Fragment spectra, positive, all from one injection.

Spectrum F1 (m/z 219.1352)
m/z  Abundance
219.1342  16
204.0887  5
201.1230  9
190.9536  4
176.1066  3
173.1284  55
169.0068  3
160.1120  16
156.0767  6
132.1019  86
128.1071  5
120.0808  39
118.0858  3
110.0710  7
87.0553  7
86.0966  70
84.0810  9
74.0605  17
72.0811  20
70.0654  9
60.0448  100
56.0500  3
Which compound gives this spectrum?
Likely formula C9H18N2O4 ([M+H]+, ion C9H19N2O4+). Likely class: Carboxylic acids and derivatives. Estimated probability 0.99. RT = 0.6 min.
Peak formulas, by exact mass: 219.1342 precursor; 201.1230 C9H17N2O3+; 173.1284 C8H17N2O2+; 132.1019 C6H14NO2+; 128.1071 C7H14NO+; 120.0808 C8H10N+; 87.0553 C3H7N2O+; 86.0966 C5H12N+; 84.0810 C5H10N+; 74.0605 C3H8NO+; 72.0811 C4H10N+; 70.0654 C4H8N+; 60.0448 C2H6NO+
Candidates for C9H18N2O4 [M+H]+, with the chance of each: Serylleucine, CC(C)CC(NC(=O)C(N)CO)C(=O)O (30%); Ser-Ile, CCC(C)C(NC(=O)C(N)CO)C(=O)O (13%); other (57%)

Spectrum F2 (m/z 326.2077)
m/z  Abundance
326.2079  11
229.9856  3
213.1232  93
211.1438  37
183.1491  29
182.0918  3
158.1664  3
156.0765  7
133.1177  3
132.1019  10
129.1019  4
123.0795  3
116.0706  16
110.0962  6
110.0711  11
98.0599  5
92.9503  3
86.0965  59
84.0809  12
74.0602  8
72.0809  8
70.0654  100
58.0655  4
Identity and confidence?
Tentatively Ile-Pro-Pro, CCC(C)C(N)C(=O)N1CCCC1C(=O)N1CCCC1C(=O)O or a related isomer (C16H27N3O4, [M+H]+). Likely class: Polypeptides. Estimated probability 0.56. RT = 0.6 min.
Peak formulas, by exact mass: 326.2079 precursor; 213.1232 C10H17N2O3+; 211.1438 C11H19N2O2+; 183.1491 C10H19N2O+; 156.0765 C6H10N3O2+; 132.1019 C6H14NO2+; 116.0706 C5H10NO2+; 110.0962 C7H12N+; 110.0711 C5H8N3+; 98.0599 C5H8NO+; 86.0965 C5H12N+; 84.0809 C5H10N+; 74.0602 C3H8NO+; 72.0809 C4H10N+; 70.0654 C4H8N+; 58.0655 C3H8N+
Candidates for C16H27N3O4 [M+H]+, with the chance of each: Ile-Pro-Pro, CCC(C)C(N)C(=O)N1CCCC1C(=O)N1CCCC1C(=O)O (56%); Leu-Pro-Pro, CC(C)CC(N)C(=O)N1CCCC1C(=O)N1CCCC1C(=O)O (13%); other (31%)

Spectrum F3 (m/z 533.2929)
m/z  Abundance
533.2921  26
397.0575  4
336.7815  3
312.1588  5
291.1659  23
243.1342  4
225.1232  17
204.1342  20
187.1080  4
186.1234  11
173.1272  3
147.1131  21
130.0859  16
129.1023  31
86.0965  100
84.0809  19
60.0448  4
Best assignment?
Low-mass fragments fit 147.1131 C6H15N2O2+, 129.1023 C6H13N2O+, 86.0965 C5H12N+, 84.0809 C5H10N+. Possible markers: 86.0965 (leucine or isoleucine immonium), 84.0809 (lysine or pipecolate immonium). Candidate ion formulas, none certain: C22H41N6O9+ 0.09. RT = 0.6 min

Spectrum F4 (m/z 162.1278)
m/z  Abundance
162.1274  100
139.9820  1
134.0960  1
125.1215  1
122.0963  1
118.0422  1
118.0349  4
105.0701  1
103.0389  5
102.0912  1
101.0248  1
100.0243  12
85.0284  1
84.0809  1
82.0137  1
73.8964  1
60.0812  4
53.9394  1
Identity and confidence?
Composition C11H16N+; not identified further. This ion alone may not settle the call. RT = 0.6 min

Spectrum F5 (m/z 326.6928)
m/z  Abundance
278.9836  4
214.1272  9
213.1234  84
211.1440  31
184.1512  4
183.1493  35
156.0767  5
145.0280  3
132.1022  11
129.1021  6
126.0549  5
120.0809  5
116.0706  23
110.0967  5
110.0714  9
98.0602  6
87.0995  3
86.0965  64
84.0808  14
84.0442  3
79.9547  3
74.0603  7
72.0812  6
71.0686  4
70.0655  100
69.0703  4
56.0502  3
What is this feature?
Low-mass fragments fit 116.0706 C5H10NO2+, 110.0967 C7H12N+, 110.0714 C5H8N3+, 98.0602 C5H8NO+, 86.0965 C5H12N+, 84.0808 C5H10N+, 74.0603 C3H8NO+, 72.0812 C4H10N+, 70.0655 C4H8N+. Possible markers: 86.0965 (leucine or isoleucine immonium), 70.0655 (proline immonium). RT = 0.6 min

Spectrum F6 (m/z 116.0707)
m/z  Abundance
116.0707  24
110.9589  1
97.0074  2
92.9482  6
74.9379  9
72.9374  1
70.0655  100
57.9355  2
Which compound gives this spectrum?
Tentatively Proline, O=C(O)C1CCCN1 (C5H9NO2, [M+H]+). Likely class: Carboxylic acids and derivatives. Estimated probability 0.64. RT = 0.7 min.
Peak formulas, by exact mass: 116.0707 precursor; 70.0655 C4H8N+
Candidates for C5H9NO2 [M+H]+, with the chance of each: Proline, O=C(O)C1CCCN1 (64%); other (36%)

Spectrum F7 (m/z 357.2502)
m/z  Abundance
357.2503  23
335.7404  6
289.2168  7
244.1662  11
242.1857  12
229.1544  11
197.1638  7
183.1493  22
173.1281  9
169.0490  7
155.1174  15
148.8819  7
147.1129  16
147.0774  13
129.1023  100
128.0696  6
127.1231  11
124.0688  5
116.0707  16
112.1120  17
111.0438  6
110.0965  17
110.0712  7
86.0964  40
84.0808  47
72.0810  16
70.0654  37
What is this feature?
Tentatively Lys-Leu-Pro, CC(C)CC(NC(=O)C(N)CCCCN)C(=O)N1CCCC1C(=O)O or a related isomer (C17H32N4O4, [M+H]+). Likely class: Carboxylic acids and derivatives. Estimated probability 0.51. RT = 0.7 min.
Peak formulas, by exact mass: 357.2503 precursor; 244.1662 C11H22N3O3+; 242.1857 C12H24N3O2+; 229.1544 C11H21N2O3+; 183.1493 C10H19N2O+; 173.1281 C8H17N2O2+; 169.0490 C8H9O4+; 155.1174 C8H15N2O+; 147.1129 C6H15N2O2+; 147.0774 C5H11N2O3+; 129.1023 C6H13N2O+; 127.1231 C7H15N2+; 116.0707 C5H10NO2+; 112.1120 C7H14N+; 111.0438 C6H7O2+; 110.0965 C7H12N+; 110.0712 C5H8N3+; 86.0964 C5H12N+; 84.0808 C5H10N+; 72.0810 C4H10N+; 70.0654 C4H8N+
Candidates for C17H32N4O4 [M+H]+, with the chance of each: Lys-Leu-Pro, CC(C)CC(NC(=O)C(N)CCCCN)C(=O)N1CCCC1C(=O)O (10%); Lys-Ile-Pro, CCC(C)C(NC(=O)C(N)CCCCN)C(=O)N1CCCC1C(=O)O (10%); other (80%)

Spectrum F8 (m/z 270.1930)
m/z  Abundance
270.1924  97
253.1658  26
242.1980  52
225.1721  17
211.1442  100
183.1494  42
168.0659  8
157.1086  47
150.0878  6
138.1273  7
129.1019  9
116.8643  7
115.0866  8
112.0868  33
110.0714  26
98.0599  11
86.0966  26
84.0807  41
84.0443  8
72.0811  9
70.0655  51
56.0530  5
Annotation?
Tentatively cyclo(L-Leu-Arg), CC(C)CC1NC(=O)C(CCCNC(=N)N)NC1=O or a related isomer (C12H23N5O2, [M+H]+). Likely class: Carboxylic acids and derivatives. Estimated probability 0.52. RT = 0.7 min.
Peak formulas, by exact mass: 270.1924 precursor; 253.1658 C12H21N4O2+; 242.1980 C11H24N5O+; 211.1442 C11H19N2O2+; 183.1494 C10H19N2O+; 157.1086 C6H13N4O+; 138.1273 C9H16N+; 129.1019 C6H13N2O+; 115.0866 C5H11N2O+; 112.0868 C5H10N3+; 110.0714 C5H8N3+; 98.0599 C5H8NO+; 86.0966 C5H12N+; 84.0807 C5H10N+; 84.0443 C4H6NO+; 72.0811 C4H10N+; 70.0655 C4H8N+
Candidates for C12H23N5O2 [M+H]+, with the chance of each: cyclo(L-Leu-Arg), CC(C)CC1NC(=O)C(CCCNC(=N)N)NC1=O (34%); CCC(C)C1NC(=O)C(CCCNC(=N)N)NC1=O (in silico) (5%); other (61%)

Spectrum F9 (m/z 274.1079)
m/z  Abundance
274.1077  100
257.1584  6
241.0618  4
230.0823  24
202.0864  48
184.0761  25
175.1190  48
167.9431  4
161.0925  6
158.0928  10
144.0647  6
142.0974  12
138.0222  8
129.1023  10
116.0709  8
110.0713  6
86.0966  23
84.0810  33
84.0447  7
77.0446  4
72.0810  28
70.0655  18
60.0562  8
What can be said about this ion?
Low-mass fragments fit 142.0974 C6H12N3O+, 129.1023 C6H13N2O+, 116.0709 C5H10NO2+, 110.0713 C5H8N3+, 86.0966 C5H12N+, 84.0810 C5H10N+, 84.0447 C4H6NO+, 72.0810 C4H10N+, 70.0655 C4H8N+. Possible markers: 84.0810 (lysine or pipecolate immonium), 70.0655 (proline immonium). RT = 0.7 min

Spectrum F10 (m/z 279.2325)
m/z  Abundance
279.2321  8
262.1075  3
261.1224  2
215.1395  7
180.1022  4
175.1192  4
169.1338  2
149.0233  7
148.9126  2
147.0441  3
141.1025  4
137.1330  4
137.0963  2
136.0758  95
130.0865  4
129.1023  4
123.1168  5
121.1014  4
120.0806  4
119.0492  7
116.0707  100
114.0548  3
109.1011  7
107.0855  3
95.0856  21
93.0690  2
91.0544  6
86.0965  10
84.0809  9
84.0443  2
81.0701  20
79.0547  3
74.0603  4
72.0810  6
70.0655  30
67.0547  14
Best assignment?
Low-mass fragments fit 123.1168 C9H15+, 109.1011 C8H13+, 95.0856 C7H11+, 91.0544 C7H7+, 86.0965 C5H12N+, 81.0701 C6H9+, 72.0810 C4H10N+, 70.0655 C4H8N+, 67.0547 C5H7+. Possible markers: 70.0655 (proline immonium). RT = 0.7 min

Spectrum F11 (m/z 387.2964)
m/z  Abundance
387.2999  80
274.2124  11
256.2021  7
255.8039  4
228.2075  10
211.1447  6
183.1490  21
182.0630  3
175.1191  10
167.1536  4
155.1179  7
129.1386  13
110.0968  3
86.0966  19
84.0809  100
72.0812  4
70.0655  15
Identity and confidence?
Candidate ion formulas, none certain: C19H39N4O4+ 0.77. Top candidate: [M+H]+ of C19H38N4O4. Assuming C19H39N4O4+: fragment formulas: 274.2124 C13H28N3O3+, 256.2021 C13H26N3O2+, 228.2075 C12H26N3O+, 211.1447 C11H19N2O2+, 183.1490 C10H19N2O+, 175.1191 C6H15N4O2+, 155.1179 C8H15N2O+, 129.1386 C7H17N2+, 86.0966 C5H12N+, 84.0809 C5H10N+, 70.0655 C4H8N+. RT = 0.7 min

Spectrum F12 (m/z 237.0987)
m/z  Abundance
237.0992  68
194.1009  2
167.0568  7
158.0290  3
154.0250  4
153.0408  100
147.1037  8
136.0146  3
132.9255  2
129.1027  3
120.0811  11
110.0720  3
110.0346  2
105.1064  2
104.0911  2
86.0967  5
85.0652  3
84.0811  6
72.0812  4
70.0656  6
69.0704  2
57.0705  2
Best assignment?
Tentative composition C10H13N4O3+. A better scan would help confirm this. Estimated probability 0.89. RT = 0.7 min.
Peak formulas, by exact mass: 237.0992 precursor; 167.0568 C6H7N4O2+; 154.0250 C5H4N3O3+; 153.0408 C5H5N4O2+; 120.0811 C8H10N+; 84.0811 C5H10N+; 70.0656 C4H8N+

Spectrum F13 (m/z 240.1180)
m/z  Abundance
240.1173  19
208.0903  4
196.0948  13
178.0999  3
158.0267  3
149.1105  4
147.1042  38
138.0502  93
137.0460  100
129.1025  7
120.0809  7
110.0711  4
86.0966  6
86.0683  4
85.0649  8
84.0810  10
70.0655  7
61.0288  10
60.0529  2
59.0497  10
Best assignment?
Composition C10H15N4O3+; not identified further. What was isolated is the M+1 isotope of that ion. RT = 0.7 min

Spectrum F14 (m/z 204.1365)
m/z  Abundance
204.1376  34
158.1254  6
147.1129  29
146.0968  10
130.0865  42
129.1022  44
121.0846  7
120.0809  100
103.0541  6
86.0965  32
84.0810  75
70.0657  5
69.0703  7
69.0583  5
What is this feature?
Low-mass fragments fit 146.0968 C10H12N+, 120.0809 C8H10N+, 103.0541 C8H7+, 86.0965 C5H12N+, 84.0810 C5H10N+, 70.0657 C4H8N+, 69.0703 C5H9+. Possible markers: 120.0809 (phenylalanine immonium), 86.0965 (leucine or isoleucine immonium), 84.0810 (lysine or pipecolate immonium). RT = 0.7 min

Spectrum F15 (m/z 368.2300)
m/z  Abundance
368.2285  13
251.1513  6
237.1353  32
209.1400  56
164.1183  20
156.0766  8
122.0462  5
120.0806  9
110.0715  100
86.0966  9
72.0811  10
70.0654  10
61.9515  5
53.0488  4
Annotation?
Likely formula C17H29N5O4 ([M+H]+, ion C17H30N5O4+). Estimated probability 0.97. RT = 0.7 min.
Peak formulas, by exact mass: 368.2285 precursor; 237.1353 C11H17N4O2+; 209.1400 C10H17N4O+; 164.1183 C9H14N3+; 156.0766 C6H10N3O2+; 120.0806 C8H10N+; 110.0715 C5H8N3+; 86.0966 C5H12N+; 72.0811 C4H10N+; 70.0654 C4H8N+
Candidates for C17H29N5O4 [M+H]+, with the chance of each: CC(C)CC(NC(=O)C(NC(=O)C(N)Cc1cnc[nH]1)C(C)C)C(=O)O (6%); CCC(C)C(NC(=O)C(NC(=O)C(N)Cc1cnc[nH]1)C(C)C)C(=O)O (5%); other (89%)

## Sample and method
Source given for the study: environmental samples
Acquired on: Q Exactive
Method: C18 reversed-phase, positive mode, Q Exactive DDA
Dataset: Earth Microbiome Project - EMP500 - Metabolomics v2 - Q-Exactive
